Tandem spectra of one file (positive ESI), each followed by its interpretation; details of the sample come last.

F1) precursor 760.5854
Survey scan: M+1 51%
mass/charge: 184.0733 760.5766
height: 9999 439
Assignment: Likely formula C42H82NO8P ([M+H]+, ion C42H83NO8P+). Likely class: Glycerophospholipids. Estimated probability 0.95. Observed at 10.4 min. Collision energy 22.5.
Fragment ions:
  184.0733 C5H15NO4P+
  760.5766 C42H83NO8P+ (precursor)

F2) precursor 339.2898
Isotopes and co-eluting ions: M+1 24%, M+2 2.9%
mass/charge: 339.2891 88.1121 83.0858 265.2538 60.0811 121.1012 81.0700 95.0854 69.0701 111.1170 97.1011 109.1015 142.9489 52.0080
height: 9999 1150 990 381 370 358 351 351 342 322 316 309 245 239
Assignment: Ion formula C21H39O3+; adduct and structure open. May be an in-source fragment. Estimated probability 0.93. Observed at 10.6 min. Collision energy 22.5.
Fragment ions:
  69.0701 C5H9+
  81.0700 C6H9+
  83.0858 C6H11+
  95.0854 C7H11+
  97.1011 C7H13+
  109.1015 C8H13+
  111.1170 C8H15+
  121.1012 C9H13+
  265.2538 C18H33O+
  339.2891 C21H39O3+ (precursor)

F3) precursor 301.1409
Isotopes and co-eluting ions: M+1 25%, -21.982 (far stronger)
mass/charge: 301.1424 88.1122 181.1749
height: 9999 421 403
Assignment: Ion formula C16H22NaO4+; adduct and structure open. This ion alone may not settle the call. Observed at 10.5 min. Collision energy 22.5.

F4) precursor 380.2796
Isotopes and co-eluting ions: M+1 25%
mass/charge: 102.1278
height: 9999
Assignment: Best ion formula, uncertain: C22H38NO4+. This scan alone may not settle the call. Estimated probability 0.82. Observed at 10.5 min. Collision energy 22.5.
Fragment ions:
  102.1278 C6H16N+

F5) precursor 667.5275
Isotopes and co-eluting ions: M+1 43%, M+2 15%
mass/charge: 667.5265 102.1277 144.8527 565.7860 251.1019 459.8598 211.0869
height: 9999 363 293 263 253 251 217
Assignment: Ion formula C41H72NaO5+; adduct and structure open. This ion alone may not settle the call. Observed at 10.5 min. Collision energy 22.5.

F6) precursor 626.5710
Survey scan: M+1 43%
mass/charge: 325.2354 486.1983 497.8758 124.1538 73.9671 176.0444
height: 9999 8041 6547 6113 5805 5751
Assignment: Best ion formula, uncertain: C38H76NO5+. This scan alone may not settle the call. Some main peaks are unassigned, so the spectrum may be mixed. Observed at 10.5 min. Collision energy 22.5.

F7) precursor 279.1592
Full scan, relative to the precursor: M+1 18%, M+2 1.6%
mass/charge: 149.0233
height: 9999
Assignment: Likely formula C16H22O4 ([M+H]+, ion C16H23O4+). Likely class: Benzene and substituted derivatives. Estimated probability 0.73. Observed at 10.6 min. Collision energy 22.5.
Fragment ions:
  149.0233 C8H5O3+
Structure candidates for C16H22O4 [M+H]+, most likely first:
  Dibutyl phthalate, CCCCOC(=O)c1ccccc1C(=O)OCCCC 44%
  Diisobutyl phthalate, CC(C)COC(=O)c1ccccc1C(=O)OCC(C)C 7%
  Butyl isobutyl phthalate, CCCCOC(=O)c1ccccc1C(=O)OCC(C)C 6%
  Octyl hydrogen phthalate, CCCCCCCCOC(=O)c1ccccc1C(=O)O 5%
  none of these 38%

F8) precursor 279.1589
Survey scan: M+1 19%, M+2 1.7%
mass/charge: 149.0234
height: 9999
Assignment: Likely formula C16H22O4 ([M+H]+, ion C16H23O4+). Likely class: Benzene and substituted derivatives. Estimated probability 0.77. Observed at 10.4 min. Collision energy 22.5.
Fragment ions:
  149.0234 C8H5O3+
Structure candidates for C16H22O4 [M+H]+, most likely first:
  Dibutyl phthalate, CCCCOC(=O)c1ccccc1C(=O)OCCCC 40%
  Diisobutyl phthalate, CC(C)COC(=O)c1ccccc1C(=O)OCC(C)C 9%
  Butyl isobutyl phthalate, CCCCOC(=O)c1ccccc1C(=O)OCC(C)C 7%
  Octyl hydrogen phthalate, CCCCCCCCOC(=O)c1ccccc1C(=O)O 6%
  none of these 38%

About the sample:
Source: Homo sapiens
Acquired on: Thermo Q Exactive Orbitrap
Study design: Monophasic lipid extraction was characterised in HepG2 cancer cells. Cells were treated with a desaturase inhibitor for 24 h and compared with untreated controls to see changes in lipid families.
Time: 24 h
Strain: HepG2
Treatment: untreated control
Material: HepG2 cells
Method: Reversed phase; Acquity CSH C18 (100 x 2.1mm, 1.7um)
Project: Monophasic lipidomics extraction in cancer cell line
